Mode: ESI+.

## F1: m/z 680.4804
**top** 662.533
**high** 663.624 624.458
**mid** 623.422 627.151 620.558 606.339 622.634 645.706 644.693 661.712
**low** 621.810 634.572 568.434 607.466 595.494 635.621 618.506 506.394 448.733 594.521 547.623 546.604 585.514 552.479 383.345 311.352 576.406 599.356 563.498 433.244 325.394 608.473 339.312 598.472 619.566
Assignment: Tentative composition C42H67NO4P+. This ion alone may not settle the call. Some main peaks are unassigned, so the spectrum may be mixed. tR 85.0 min.

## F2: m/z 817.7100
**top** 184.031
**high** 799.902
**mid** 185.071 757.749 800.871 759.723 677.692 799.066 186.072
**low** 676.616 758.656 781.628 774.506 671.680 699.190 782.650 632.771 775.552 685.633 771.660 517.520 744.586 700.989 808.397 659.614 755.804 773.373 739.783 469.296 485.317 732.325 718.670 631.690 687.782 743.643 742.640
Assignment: Tentative composition C47H96N2O6P+. What was isolated is the M+2 isotope of that ion. Confidence 0.59. tR 83.6 min.

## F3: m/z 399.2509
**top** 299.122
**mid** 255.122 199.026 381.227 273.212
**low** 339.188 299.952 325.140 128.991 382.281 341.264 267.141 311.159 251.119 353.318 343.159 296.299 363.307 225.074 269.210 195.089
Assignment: Composition C18H40O7P+; not identified further. A better scan would help confirm this. Some main peaks are unassigned, so the spectrum may be mixed. tR 89.2 min.

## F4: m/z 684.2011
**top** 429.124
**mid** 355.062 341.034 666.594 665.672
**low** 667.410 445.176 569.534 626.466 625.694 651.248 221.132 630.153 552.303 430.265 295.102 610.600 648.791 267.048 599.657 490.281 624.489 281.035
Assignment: Reads as siloxane background ion. A better scan would help confirm this. Confidence 0.93. tR 83.8 min.

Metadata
Source: Mus musculus
Mass spectrometer: LTQ Orbitrap Velos
Study design: Mouse lungs were collected after infection with wild-type H7N9 influenza virus, mutant H7N9 viruses or mock inoculum. Lipidomics was measured at 1, 2, 4 and 7 days post infection to follow the host lipid response over time.
Run details: time: 7 days; method: lipidomics LC-MS/MS positive mode, LTQ Orbitrap Velos; material: lung
Data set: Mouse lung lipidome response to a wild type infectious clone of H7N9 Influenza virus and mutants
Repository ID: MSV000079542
